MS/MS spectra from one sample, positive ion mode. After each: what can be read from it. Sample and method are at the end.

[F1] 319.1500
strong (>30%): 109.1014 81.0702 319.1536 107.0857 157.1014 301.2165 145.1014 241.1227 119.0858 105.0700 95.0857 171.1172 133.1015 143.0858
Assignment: Low-mass fragments fit 157.1014 C12H13+, 143.0858 C11H11+, 133.1015 C10H13+, 119.0858 C9H11+, 109.1014 C8H13+, 107.0857 C8H11+, 105.0700 C8H9+, 95.0857 C7H11+, 81.0702 C6H9+. Ranked ion formulas (unconfirmed): C19H21F2O2+, score 0.29; C13H23N2O7+, score 0.09. RT = 7.7 min

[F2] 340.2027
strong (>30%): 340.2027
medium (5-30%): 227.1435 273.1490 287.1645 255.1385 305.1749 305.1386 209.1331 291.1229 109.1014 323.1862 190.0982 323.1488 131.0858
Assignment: Low-mass fragments fit 131.0858 C10H11+, 109.1014 C8H13+. RT = 7.4 min

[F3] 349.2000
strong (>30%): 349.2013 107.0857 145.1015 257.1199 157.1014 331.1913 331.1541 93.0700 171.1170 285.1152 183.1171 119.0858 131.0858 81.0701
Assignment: Likely formula C20H28O5 ([M+H]+, ion C20H29O5+). This scan alone may not settle the call. Confidence 0.78. RT = 7.2 min.
Peak formulas, by exact mass: 81.0701 C6H9+; 93.0700 C7H9+; 107.0857 C8H11+; 119.0858 C9H11+; 131.0858 C10H11+; 157.1014 C12H13+ (C8H16O5 lost); 171.1170 C13H15+ (C7H14O5 lost); 183.1171 C14H15+ (C6H14O5 lost); 331.1913 C20H27O4+ (H2O lost); 349.2013 precursor

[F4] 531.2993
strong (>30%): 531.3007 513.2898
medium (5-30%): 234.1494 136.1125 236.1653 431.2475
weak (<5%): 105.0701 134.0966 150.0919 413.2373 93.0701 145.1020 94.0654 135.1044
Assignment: Precursor loses H2O to 513.2898. Low-mass fragments fit 150.0919 C9H12NO+, 136.1125 C9H14N+, 134.0966 C9H12N+, 105.0701 C8H9+, 94.0654 C6H8N+, 93.0701 C7H9+. RT = 7.3 min

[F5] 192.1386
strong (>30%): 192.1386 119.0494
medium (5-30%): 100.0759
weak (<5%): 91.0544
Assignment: [M+H]+ of C12H17NO; best candidate, uncertain: DEET, CCN(CC)C(=O)c1cccc(C)c1. Likely class: Benzene and substituted derivatives. Confidence 0.52. RT = 7.4 min.
Peak formulas, by exact mass: 100.0759 C5H10NO+ (C7H8 lost); 119.0494 C8H7O+ (C4H11N lost); 192.1386 precursor
Candidates for C12H17NO [M+H]+, with the chance of each: 0.52 DEET, CCN(CC)C(=O)c1cccc(C)c1; 0.48 other

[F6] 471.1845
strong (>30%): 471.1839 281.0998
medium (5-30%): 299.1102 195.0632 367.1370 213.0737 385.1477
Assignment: Likely CC(O)CC(=O)OC(C)CC(=O)OC(C)CC(=O)OC(C)CC(=O)OC(C)CC(=O)O (C20H32O11, [M+Na]+). Likely class: Carboxylic acids and derivatives. Confidence 0.78. RT = 7.2 min.
Peak formulas, by exact mass: 195.0632 C8H12NaO4+; 213.0737 C8H14NaO5+; 281.0998 C12H18NaO6+ (C8H14O5 lost); 299.1102 C12H20NaO7+ (C8H12O4 lost); 367.1370 C16H24NaO8+ (C4H8O3 lost); 385.1477 C16H26NaO9+ (C4H6O2 lost); 471.1839 precursor
Candidates for C20H32O11 [M+Na]+, with the chance of each: 0.78 CC(O)CC(=O)OC(C)CC(=O)OC(C)CC(=O)OC(C)CC(=O)OC(C)CC(=O)O; 0.22 other

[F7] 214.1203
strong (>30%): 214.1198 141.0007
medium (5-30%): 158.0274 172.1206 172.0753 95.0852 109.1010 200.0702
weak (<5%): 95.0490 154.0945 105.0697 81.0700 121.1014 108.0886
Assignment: Tentative composition C12H17NNaO+. This ion alone may not settle the call. RT = 7.8 min

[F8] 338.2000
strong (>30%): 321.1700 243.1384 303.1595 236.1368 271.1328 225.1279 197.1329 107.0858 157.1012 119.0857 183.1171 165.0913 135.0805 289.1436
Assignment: Low-mass fragments fit 157.1012 C12H13+, 135.0805 C9H11O+, 119.0857 C9H11+, 107.0858 C8H11+. RT = 7.7 min

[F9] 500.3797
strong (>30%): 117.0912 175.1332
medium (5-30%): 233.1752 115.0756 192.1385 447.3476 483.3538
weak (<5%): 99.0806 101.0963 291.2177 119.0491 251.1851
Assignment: Likely PPG (8), CC(O)COC(C)COC(C)COC(C)COC(C)COC(C)COC(C)COC(C)CO (C24H50O9, [M+NH4]+). Likely class: Organooxygen compounds. Confidence 0.76. RT = 7.8 min.
Peak formulas, by exact mass: 99.0806 C6H11O+; 101.0963 C6H13O+; 115.0756 C6H11O2+; 117.0912 C6H13O2+; 175.1332 C9H19O3+; 192.1385 C12H18NO+; 233.1752 C12H25O4+; 483.3538 C24H51O9+ (NH3 lost)
Candidates for C24H50O9 [M+NH4]+, with the chance of each: 0.76 PPG (8), CC(O)COC(C)COC(C)COC(C)COC(C)COC(C)COC(C)COC(C)CO; 0.05 OCCCOCCCOCCCOCCCOCCCOCCCOCCCOCCCO; 0.04 CC(O)COC(C)COC(C)COC(C)COCC(C)OCC(C)OCC(C)OCC(C)O; 0.15 other

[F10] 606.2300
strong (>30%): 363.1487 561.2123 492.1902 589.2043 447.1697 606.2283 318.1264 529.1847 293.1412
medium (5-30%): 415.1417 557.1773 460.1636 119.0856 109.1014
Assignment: Precursor loses NH3 to 589.2043. Low-mass fragments fit 119.0856 C9H11+, 109.1014 C8H13+. RT = 7.2 min

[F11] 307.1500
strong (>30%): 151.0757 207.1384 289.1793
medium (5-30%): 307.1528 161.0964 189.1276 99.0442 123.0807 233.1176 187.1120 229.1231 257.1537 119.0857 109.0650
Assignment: Low-mass fragments fit 151.0757 C9H11O2+, 123.0807 C8H11O+, 119.0857 C9H11+, 109.0650 C7H9O+, 99.0442 C5H7O2+. RT = 7.5 min

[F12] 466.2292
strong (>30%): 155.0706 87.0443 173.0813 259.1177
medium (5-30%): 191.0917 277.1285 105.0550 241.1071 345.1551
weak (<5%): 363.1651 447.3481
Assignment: Likely CC(O)CC(=O)OC(C)CC(=O)OC(C)CC(=O)OC(C)CC(=O)OC(C)CC(=O)O (C20H32O11, [M+NH4]+). Likely class: Carboxylic acids and derivatives. Confidence 0.73. RT = 7.2 min.
Peak formulas, by exact mass: 87.0443 C4H7O2+; 105.0550 C4H9O3+; 155.0706 C8H11O3+; 173.0813 C8H13O4+; 191.0917 C8H15O5+; 241.1071 C12H17O5+; 259.1177 C12H19O6+; 277.1285 C12H21O7+ (C8H15NO4 lost); 345.1551 C16H25O8+ (C4H11NO3 lost); 363.1651 C16H27O9+ (C4H9NO2 lost)
Candidates for C20H32O11 [M+NH4]+, with the chance of each: 0.73 CC(O)CC(=O)OC(C)CC(=O)OC(C)CC(=O)OC(C)CC(=O)OC(C)CC(=O)O; 0.27 other

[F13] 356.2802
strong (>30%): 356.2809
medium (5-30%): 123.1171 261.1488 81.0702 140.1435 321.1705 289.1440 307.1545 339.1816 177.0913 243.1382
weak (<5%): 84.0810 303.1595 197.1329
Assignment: Likely formula C20H37NO4 ([M+H]+, ion C20H38NO4+). Likely class: Fatty Acyls. This scan alone may not settle the call. Confidence 0.92. RT = 7.6 min.
Peak formulas, by exact mass: 81.0702 C6H9+; 84.0810 C5H10N+; 123.1171 C9H15+; 140.1435 C9H18N+; 177.0913 C11H13O2+ (C9H25NO2 lost); 356.2809 precursor
Candidates for C20H37NO4 [M+H]+, with the chance of each: 0.18 COC(=O)CCCCCCCCC(=O)OC1CC(C)(C)NC(C)(C)C1 (in silico); 0.82 other

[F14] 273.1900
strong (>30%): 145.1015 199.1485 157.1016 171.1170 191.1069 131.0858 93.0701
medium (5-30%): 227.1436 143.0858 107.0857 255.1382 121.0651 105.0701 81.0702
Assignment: Low-mass fragments fit 81.0702 C6H9+. RT = 7.6 min

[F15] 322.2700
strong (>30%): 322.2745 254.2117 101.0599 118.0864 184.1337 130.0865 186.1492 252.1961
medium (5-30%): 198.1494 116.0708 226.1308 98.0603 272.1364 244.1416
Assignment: Low-mass fragments fit 130.0865 C6H12NO2+, 118.0864 C5H12NO2+, 116.0708 C5H10NO2+, 101.0599 C5H9O2+, 98.0603 C5H8NO+. RT = 8.0 min

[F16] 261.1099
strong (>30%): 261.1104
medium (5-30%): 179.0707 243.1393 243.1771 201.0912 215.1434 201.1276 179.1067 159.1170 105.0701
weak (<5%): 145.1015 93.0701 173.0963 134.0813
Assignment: Likely formula C13H18O4 ([M+Na]+, ion C13H18NaO4+). This scan alone may not settle the call. Confidence 0.83. RT = 7.3 min.
Peak formulas, by exact mass: 93.0701 C7H9+ (C6H9NaO4 lost); 105.0701 C8H9+ (C5H9NaO4 lost); 159.1170 C12H15+ (CH3NaO4 lost); 173.0963 C12H13O+ (CH5NaO3 lost); 179.0707 C10H11O3+ (C3H7NaO lost); 179.1067 C11H15O2+ (C2H3NaO2 lost); 201.0912 C13H13O2+ (H5NaO2 lost); 261.1104 precursor

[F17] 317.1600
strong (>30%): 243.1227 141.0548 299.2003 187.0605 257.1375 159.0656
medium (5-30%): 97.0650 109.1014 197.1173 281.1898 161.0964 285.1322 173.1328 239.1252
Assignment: Likely formula C15H24O7 ([M+H]+, ion C15H25O7+). This scan alone may not settle the call. Confidence 0.81. RT = 7.7 min.
Peak formulas, by exact mass: 97.0650 C6H9O+; 109.1014 C8H13+; 141.0548 C7H9O3+ (C8H16O4 lost); 159.0656 C7H11O4+ (C8H14O3 lost); 161.0964 C11H13O+ (C4H12O6 lost); 173.1328 C13H17+ (C2H8O7 lost); 187.0605 C8H11O5+ (C7H14O2 lost); 197.1173 C11H17O3+ (C4H8O4 lost); 243.1227 C12H19O5+ (C3H6O2 lost)

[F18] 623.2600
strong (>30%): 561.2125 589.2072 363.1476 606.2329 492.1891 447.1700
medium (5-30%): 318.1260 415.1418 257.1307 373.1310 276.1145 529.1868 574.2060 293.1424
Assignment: Precursor loses NH3 to 606.2329. RT = 7.2 min

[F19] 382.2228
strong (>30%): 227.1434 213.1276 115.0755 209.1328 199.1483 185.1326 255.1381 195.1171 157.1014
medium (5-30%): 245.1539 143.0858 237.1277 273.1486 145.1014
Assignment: Likely formula C20H28O6 ([M+NH4]+, ion C20H32NO6+). Confidence 0.98. RT = 7.9 min.
Peak formulas, by exact mass: 115.0755 C6H11O2+; 143.0858 C11H11+; 157.1014 C12H13+; 185.1326 C14H17+ (C6H15NO6 lost); 195.1171 C15H15+ (C5H17NO6 lost); 199.1483 C15H19+ (C5H13NO6 lost); 209.1328 C16H17+ (C4H15NO6 lost); 237.1277 C17H17O+ (C3H15NO5 lost); 245.1539 C16H21O2+ (C4H11NO4 lost); 255.1381 C17H19O2+ (C3H13NO4 lost); 273.1486 C17H21O3+ (C3H11NO3 lost)

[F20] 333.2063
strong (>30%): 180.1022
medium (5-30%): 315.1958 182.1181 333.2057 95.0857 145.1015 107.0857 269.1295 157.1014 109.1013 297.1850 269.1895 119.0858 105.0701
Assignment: Composition C20H29O4+; not identified further. Much of the strong signal is not assigned to this ion. RT = 7.9 min

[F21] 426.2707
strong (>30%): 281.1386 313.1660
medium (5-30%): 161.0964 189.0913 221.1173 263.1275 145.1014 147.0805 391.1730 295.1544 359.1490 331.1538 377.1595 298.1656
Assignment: Ranked ion formulas (unconfirmed): C19H40NO9+, score 0.12. RT = 7.6 min

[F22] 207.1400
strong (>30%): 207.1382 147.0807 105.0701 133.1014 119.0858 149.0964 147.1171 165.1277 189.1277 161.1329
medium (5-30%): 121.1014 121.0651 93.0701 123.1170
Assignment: Low-mass fragments fit 165.1277 C11H17O+, 161.1329 C12H17+, 149.0964 C10H13O+, 147.1171 C11H15+, 133.1014 C10H13+, 123.1170 C9H15+, 121.1014 C9H13+, 121.0651 C8H9O+, 119.0858 C9H11+, 105.0701 C8H9+, 93.0701 C7H9+. RT = 7.5 min

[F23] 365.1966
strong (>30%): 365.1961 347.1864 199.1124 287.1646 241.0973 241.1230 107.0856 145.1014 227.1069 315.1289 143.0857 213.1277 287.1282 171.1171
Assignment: Likely formula C20H28O6 ([M+H]+, ion C20H29O6+). Confidence 0.83. RT = 7.2 min.
Peak formulas, by exact mass: 107.0856 C8H11+; 143.0857 C11H11+; 171.1171 C13H15+ (C7H14O6 lost); 199.1124 C14H15O+ (C6H14O5 lost); 213.1277 C15H17O+ (C5H12O5 lost); 287.1282 C17H19O4+ (C3H10O2 lost); 287.1646 C18H23O3+ (C2H6O3 lost); 347.1864 C20H27O5+ (H2O lost); 365.1961 precursor
Candidates for C20H28O6 [M+H]+, with the chance of each: 0.14 C=C1C(C(C)C)=CC2(O)C3(C)CC(=O)OC4(C(O)C(C)CCC34O)C12O; 0.86 other

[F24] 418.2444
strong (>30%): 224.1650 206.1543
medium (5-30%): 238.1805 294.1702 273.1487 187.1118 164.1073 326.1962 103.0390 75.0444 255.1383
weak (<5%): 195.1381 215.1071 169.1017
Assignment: Tentative composition C20H36NO8+. Confidence 0.74. RT = 7.9 min.
Peak formulas, by exact mass: 75.0444 C3H7O2+; 103.0390 C4H7O3+; 164.1073 C10H14NO+; 187.1118 C13H15O+; 195.1381 C12H19O2+; 206.1543 C13H20NO+; 215.1071 C14H15O2+; 224.1650 C13H22NO2+ (C7H14O6 lost); 238.1805 C14H24NO2+ (C6H12O6 lost); 255.1383 C17H19O2+ (C3H17NO6 lost); 273.1487 C17H21O3+ (C3H15NO5 lost); 326.1962 C17H28NO5+ (C3H8O3 lost)

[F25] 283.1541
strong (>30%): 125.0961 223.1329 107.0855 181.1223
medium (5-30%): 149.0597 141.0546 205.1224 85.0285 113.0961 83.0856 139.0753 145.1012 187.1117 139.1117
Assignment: Likely formula C15H22O5 ([M+H]+, ion C15H23O5+). Confidence 0.89. RT = 7.9 min.
Peak formulas, by exact mass: 83.0856 C6H11+; 85.0285 C4H5O2+ (C11H18O3 lost); 107.0855 C8H11+ (C7H12O5 lost); 113.0961 C7H13O+ (C8H10O4 lost); 125.0961 C8H13O+ (C7H10O4 lost); 139.0753 C8H11O2+ (C7H12O3 lost); 139.1117 C9H15O+ (C6H8O4 lost); 141.0546 C7H9O3+ (C8H14O2 lost); 149.0597 C9H9O2+ (C6H14O3 lost); 181.1223 C11H17O2+ (C4H6O3 lost); 187.1117 C13H15O+ (C2H8O4 lost); 205.1224 C13H17O2+ (C2H6O3 lost); 223.1329 C13H19O3+ (C2H4O2 lost)

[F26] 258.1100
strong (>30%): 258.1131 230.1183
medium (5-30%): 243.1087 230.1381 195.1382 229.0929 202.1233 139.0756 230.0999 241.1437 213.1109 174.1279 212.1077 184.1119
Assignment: Likely formula C15H15NO3 ([M+H]+, ion C15H16NO3+). RT = 7.3 min

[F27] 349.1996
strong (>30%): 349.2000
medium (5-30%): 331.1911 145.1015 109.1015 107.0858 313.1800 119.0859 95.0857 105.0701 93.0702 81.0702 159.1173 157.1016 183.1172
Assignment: Likely formula C20H28O5 ([M+H]+, ion C20H29O5+). Confidence 0.85. RT = 7.6 min.
Peak formulas, by exact mass: 81.0702 C6H9+; 93.0702 C7H9+; 95.0857 C7H11+; 105.0701 C8H9+; 107.0858 C8H11+; 109.1015 C8H13+; 119.0859 C9H11+; 157.1016 C12H13+ (C8H16O5 lost); 159.1173 C12H15+ (C8H14O5 lost); 183.1172 C14H15+ (C6H14O5 lost); 313.1800 C20H25O3+ (2 H2O lost); 331.1911 C20H27O4+ (H2O lost); 349.2000 precursor

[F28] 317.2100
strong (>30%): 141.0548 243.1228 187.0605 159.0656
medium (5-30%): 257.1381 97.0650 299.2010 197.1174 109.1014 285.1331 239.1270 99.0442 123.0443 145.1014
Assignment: Composition C20H29O3+; not identified further. RT = 7.7 min

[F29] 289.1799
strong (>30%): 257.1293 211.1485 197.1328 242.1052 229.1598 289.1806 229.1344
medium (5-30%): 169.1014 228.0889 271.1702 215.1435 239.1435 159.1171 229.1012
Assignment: Tentative composition C18H25O3+. Confidence 0.72. RT = 7.3 min.
Peak formulas, by exact mass: 159.1171 C12H15+ (C6H10O3 lost); 169.1014 C13H13+ (C5H12O3 lost); 197.1328 C15H17+ (C3H8O3 lost); 211.1485 C16H19+ (C2H6O3 lost); 215.1435 C15H19O+ (C3H6O2 lost); 229.1598 C16H21O+ (C2H4O2 lost); 239.1435 C17H19O+ (CH6O2 lost); 271.1702 C18H23O2+ (H2O lost); 289.1806 precursor

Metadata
Source given for the study: environmental samples
Acquired on: Q Exactive
Extract: solid-phase extraction (PPL)
Material: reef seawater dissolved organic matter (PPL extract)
Setting: coral reef, Moorea
Title: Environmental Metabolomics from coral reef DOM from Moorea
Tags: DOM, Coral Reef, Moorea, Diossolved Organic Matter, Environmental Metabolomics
